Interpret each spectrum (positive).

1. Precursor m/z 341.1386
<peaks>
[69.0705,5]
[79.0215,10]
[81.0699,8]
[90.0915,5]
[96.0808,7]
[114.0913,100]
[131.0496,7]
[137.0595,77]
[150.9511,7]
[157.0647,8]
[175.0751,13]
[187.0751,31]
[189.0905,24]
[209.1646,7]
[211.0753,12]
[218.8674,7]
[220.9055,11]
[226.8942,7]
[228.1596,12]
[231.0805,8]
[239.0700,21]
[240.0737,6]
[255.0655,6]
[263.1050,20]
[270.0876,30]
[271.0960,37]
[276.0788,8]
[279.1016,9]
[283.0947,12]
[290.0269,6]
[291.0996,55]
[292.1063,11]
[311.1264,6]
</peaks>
Small ions: 157.0647 C11H9O+, 114.0913 C6H12NO+, 96.0808 C6H10N+, 90.0915 C4H12NO+, 81.0699 C6H9+, 69.0705 C5H9+. RT 182 s.

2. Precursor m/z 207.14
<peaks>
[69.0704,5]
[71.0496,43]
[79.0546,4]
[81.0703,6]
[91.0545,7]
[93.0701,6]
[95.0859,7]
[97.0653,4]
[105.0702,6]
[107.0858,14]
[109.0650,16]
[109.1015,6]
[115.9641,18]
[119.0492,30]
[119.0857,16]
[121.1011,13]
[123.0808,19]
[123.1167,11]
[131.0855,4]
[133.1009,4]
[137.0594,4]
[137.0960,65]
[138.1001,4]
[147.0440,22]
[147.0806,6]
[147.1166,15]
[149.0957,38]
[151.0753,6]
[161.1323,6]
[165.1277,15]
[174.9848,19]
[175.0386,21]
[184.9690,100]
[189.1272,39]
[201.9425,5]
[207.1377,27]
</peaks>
Small ions: 165.1277 C11H17O+, 123.0808 C8H11O+, 119.0857 C9H11+, 109.1015 C8H13+, 109.0650 C7H9O+, 107.0858 C8H11+, 105.0702 C8H9+, 95.0859 C7H11+, 93.0701 C7H9+, 91.0545 C7H7+, 81.0703 C6H9+, 71.0496 C4H7O+. RT 182 s.

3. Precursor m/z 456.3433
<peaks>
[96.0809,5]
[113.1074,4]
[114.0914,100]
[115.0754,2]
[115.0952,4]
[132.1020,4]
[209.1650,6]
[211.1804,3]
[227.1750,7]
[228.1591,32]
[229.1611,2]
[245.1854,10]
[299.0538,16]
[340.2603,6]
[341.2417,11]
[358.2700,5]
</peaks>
Small ions: 114.0914 C6H12NO+. RT 182 s.

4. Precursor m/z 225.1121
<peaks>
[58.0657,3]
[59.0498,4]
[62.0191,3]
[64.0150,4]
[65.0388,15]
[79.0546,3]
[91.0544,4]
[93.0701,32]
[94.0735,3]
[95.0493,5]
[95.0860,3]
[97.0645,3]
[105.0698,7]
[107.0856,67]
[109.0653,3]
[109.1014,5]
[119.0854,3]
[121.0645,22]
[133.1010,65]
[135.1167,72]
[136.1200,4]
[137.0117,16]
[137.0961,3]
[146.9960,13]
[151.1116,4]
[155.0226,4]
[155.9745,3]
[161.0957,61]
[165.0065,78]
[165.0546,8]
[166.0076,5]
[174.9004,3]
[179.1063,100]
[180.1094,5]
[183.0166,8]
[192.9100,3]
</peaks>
Small ions: 135.1167 C10H15+, 133.1010 C10H13+, 121.0645 C8H9O+, 107.0856 C8H11+, 105.0698 C8H9+, 93.0701 C7H9+, 65.0388 C5H5+. RT 183 s.

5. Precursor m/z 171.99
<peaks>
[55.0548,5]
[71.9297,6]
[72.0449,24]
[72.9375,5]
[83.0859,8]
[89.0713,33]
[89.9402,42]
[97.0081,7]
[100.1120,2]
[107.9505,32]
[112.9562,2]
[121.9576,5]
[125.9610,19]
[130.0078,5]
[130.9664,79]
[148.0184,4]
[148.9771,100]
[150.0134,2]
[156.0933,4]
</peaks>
Reads as inorganic or metal-containing ion. RT 184 s.

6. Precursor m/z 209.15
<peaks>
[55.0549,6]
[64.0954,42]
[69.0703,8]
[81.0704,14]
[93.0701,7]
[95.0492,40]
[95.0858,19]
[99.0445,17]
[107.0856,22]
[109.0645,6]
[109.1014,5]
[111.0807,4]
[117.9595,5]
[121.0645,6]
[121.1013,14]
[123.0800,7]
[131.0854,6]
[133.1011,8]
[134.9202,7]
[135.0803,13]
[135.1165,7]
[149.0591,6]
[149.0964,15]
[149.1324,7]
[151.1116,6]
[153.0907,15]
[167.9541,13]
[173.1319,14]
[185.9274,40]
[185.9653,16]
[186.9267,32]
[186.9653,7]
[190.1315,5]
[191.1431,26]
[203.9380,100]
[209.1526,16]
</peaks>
Small ions: 69.0703 C5H9+. RT 184 s.

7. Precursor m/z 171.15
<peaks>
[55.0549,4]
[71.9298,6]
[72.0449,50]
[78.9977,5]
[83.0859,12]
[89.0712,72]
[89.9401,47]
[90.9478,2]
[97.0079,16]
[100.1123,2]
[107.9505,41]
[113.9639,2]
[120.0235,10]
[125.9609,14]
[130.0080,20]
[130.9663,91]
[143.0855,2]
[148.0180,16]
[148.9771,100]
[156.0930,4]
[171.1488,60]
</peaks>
Small ions: 89.0712 C3H9N2O+, 83.0859 C6H11+, 72.0449 C3H6NO+. RT 184 s.

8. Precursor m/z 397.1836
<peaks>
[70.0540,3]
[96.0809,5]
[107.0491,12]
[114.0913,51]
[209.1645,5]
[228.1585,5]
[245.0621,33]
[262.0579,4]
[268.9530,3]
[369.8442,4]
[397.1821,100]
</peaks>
Small ions: 114.0913 C6H12NO+, 107.0491 C7H7O+, 96.0809 C6H10N+. RT 185 s.

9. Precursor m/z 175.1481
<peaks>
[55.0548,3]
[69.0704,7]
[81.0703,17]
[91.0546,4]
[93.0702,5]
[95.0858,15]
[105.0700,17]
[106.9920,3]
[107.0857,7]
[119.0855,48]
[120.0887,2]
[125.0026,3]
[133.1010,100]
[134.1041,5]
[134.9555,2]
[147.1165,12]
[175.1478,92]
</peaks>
Small ions: 133.1010 C10H13+, 119.0855 C9H11+, 107.0857 C8H11+, 105.0700 C8H9+, 95.0858 C7H11+, 93.0702 C7H9+, 81.0703 C6H9+, 69.0704 C5H9+. RT 185 s.

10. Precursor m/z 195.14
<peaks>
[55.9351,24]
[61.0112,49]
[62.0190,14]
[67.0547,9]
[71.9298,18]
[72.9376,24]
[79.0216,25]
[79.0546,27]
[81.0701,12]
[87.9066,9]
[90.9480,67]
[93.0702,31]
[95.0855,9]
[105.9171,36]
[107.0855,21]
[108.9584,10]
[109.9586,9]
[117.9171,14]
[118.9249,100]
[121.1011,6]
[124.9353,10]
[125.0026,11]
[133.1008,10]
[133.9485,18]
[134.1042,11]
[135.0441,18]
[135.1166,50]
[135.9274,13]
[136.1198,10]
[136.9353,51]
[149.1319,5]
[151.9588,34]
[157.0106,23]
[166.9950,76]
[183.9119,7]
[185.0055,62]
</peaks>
Small ions: 93.0702 C7H9+, 81.0701 C6H9+, 79.0546 C6H7+, 67.0547 C5H7+. RT 186 s.

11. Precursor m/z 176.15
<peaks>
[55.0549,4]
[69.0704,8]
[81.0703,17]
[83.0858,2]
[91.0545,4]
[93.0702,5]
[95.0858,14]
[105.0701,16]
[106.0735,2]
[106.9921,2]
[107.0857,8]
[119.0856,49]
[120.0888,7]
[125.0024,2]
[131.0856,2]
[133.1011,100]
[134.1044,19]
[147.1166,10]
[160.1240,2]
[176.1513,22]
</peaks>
No annotation. RT 186 s.

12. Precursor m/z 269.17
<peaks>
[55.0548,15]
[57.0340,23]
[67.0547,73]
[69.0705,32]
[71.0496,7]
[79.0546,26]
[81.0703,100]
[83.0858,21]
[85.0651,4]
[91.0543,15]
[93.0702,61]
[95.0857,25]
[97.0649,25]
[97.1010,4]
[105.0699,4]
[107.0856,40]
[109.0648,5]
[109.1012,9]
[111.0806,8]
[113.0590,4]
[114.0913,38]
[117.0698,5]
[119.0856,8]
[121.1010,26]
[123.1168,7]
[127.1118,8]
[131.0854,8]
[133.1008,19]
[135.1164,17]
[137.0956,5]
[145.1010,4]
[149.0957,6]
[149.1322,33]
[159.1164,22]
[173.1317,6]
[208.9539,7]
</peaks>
Small ions: 127.1118 C8H15O+, 123.1168 C9H15+, 119.0856 C9H11+, 114.0913 C6H12NO+, 111.0806 C7H11O+, 109.1012 C8H13+, 107.0856 C8H11+, 97.0649 C6H9O+, 95.0857 C7H11+, 93.0702 C7H9+, 91.0543 C7H7+, 83.0858 C6H11+, 81.0703 C6H9+, 79.0546 C6H7+, 71.0496 C4H7O+, 69.0705 C5H9+, 67.0547 C5H7+, 57.0340 C3H5O+, 55.0548 C4H7+. Possible markers: 91.0543 (benzyl or tropylium). RT 187 s.

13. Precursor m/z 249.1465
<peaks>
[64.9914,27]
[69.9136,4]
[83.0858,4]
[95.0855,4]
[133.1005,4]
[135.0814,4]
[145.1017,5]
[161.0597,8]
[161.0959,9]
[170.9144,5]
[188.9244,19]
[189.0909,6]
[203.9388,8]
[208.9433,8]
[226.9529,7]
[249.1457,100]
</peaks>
Small ions: 161.0959 C11H13O+, 95.0855 C7H11+, 83.0858 C6H11+. RT 188 s.

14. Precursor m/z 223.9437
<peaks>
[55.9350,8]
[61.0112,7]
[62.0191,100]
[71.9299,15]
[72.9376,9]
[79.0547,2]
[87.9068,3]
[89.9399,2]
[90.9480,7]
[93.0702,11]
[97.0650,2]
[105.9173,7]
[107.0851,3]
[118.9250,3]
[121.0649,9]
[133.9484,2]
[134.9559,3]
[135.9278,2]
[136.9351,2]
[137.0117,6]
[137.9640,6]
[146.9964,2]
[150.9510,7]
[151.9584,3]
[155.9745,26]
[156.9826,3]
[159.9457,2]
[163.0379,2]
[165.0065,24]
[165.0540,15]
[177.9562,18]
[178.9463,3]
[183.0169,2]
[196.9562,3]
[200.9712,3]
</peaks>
Reads as inorganic or metal-containing ion. RT 188 s.

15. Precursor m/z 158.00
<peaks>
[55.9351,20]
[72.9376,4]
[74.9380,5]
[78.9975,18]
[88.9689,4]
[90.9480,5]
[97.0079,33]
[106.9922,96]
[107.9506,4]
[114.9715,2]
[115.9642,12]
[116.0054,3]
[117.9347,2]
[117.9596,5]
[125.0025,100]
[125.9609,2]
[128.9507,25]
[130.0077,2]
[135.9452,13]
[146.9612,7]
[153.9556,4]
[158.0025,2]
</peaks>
Reads as inorganic or metal-containing ion. RT 189 s.

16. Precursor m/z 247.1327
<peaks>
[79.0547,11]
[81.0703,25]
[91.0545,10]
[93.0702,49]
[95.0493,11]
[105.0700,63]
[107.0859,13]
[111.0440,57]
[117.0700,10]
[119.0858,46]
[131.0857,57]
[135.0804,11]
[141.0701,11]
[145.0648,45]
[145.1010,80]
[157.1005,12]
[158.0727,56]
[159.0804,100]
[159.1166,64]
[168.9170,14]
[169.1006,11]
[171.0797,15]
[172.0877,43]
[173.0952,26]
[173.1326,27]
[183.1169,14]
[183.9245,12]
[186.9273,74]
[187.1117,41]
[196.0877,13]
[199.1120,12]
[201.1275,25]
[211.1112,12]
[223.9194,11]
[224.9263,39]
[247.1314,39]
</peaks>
Small ions: 173.1326 C13H17+, 172.0877 C10H10N3+, 145.1010 C11H13+, 141.0701 C11H9+, 135.0804 C9H11O+, 131.0857 C10H11+, 119.0858 C9H11+, 117.0700 C9H9+, 111.0440 C6H7O2+, 107.0859 C8H11+, 105.0700 C8H9+, 95.0493 C6H7O+, 93.0702 C7H9+, 91.0545 C7H7+, 81.0703 C6H9+, 79.0547 C6H7+. RT 190 s.

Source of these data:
Sample origin: Euphorbiaceae
Mass spectrometer: Q-Exactive Plus
Preparation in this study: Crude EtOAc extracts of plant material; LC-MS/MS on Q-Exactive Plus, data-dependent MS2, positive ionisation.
Sample: setting: New Caledonia; method: Q-Exactive Plus, ddMS2, positive mode; material: plant crude extract; extract: ethyl acetate
Data set: New Caledonian Euphorbiaceae part2
